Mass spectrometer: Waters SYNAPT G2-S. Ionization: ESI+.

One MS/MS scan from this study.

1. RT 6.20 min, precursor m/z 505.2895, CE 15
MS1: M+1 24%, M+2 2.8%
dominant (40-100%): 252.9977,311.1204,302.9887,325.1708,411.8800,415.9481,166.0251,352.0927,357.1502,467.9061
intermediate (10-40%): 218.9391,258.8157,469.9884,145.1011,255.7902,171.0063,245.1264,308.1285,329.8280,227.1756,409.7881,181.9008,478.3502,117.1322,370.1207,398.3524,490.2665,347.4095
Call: No confident match or formula.
